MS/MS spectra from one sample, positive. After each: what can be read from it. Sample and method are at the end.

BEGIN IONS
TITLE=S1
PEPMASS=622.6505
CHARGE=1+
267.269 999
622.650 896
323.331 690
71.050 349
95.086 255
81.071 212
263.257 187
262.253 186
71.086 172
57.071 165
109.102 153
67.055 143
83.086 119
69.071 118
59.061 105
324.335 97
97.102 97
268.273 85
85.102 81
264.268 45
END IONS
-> Small ions: 109.102 C8H13+, 95.086 C7H11+, 81.071 C6H9+, 71.086 C5H11+, 71.050 C4H7O+. Tentative formulas, best first: C41H84NO2+, score 0.66. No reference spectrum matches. Observed at 11.3 min.

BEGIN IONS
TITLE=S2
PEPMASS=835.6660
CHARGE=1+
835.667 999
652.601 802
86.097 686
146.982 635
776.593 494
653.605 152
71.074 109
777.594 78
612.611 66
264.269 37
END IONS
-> Neutral losses: C3H9N to 776.593. The ion is C47H93N2NaO6P+. Observed at 11.1 min.

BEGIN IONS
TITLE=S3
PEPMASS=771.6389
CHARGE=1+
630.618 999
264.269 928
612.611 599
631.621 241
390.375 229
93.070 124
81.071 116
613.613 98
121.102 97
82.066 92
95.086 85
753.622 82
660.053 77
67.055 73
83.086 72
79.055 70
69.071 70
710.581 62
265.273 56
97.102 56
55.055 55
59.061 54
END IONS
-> The ion is C44H88N2O6P+. Observed at 11.2 min.

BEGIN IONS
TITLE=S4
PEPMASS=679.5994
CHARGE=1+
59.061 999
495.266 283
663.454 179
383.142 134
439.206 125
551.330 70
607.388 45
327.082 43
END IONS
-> Ion formula probably C41H79N2O5+. This ion alone may not settle the call. Observed at 11.2 min.

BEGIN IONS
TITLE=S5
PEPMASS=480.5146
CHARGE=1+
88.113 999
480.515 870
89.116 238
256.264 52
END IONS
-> Ion formula probably C32H66NO+. This scan alone may not settle the call. Observed at 11.0 min.
Structure candidates for C32H65NO [M+H]+, most likely first: 0.08 CCCCCCCCCCCCCCCCCCCCCCCCCCC(=O)NCCCCC (in silico) | 0.07 N-hexadecylhexadecanamide, CCCCCCCCCCCCCCCCNC(=O)CCCCCCCCCCCCCCC | 0.05 N-tetradecyloctadecanamide, CCCCCCCCCCCCCCCCCC(=O)NCCCCCCCCCCCCCC | 0.80 other

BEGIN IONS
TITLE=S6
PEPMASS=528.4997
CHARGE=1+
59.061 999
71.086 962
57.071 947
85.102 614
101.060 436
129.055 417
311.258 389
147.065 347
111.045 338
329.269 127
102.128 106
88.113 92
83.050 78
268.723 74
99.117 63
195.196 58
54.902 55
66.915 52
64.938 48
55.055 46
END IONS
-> Peaks explained: 85.102 C6H13+, 71.086 C5H11+, 57.071 C4H9+. C32H66NO4+; most likely C32H62O4 as [M+NH4]+. No structure assigned. Likely class: Fatty Acyls. Observed at 11.2 min.
Structure candidates for C32H62O4 [M+NH4]+, most likely first: 0.16 bis(11-methyldodecyl) hexanedioate, CC(C)CCCCCCCCCCOC(=O)CCCCC(=O)OCCCCCCCCCCC(C)C | 0.12 ditridecyl hexanedioate, CCCCCCCCCCCCCOC(=O)CCCCC(=O)OCCCCCCCCCCCCC | 0.72 other

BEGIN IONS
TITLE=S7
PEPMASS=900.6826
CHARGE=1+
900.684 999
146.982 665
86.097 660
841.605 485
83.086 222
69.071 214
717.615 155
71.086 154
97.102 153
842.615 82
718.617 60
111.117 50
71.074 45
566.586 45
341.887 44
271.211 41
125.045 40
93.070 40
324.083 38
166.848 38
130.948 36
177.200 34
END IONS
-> Ion formula probably C54H95NO7P+. This scan alone may not settle the call. Observed at 11.4 min.

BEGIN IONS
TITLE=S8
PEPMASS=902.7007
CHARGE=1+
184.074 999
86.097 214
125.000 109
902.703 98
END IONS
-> C54H97NO7P+; most likely C54H96NO7P as [M+H]+. No structure assigned. Observed at 11.2 min.

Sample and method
Species: Homo sapiens
Preparation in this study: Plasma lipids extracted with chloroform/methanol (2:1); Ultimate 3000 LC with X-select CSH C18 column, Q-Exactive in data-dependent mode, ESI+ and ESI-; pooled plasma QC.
Sample metadata: method: positive mode (ESI+); extract: chloroform/methanol (2:1); material: plasma
Title: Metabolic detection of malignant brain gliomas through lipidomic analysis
Keywords: Malignant brain gliomas, Lipidomics
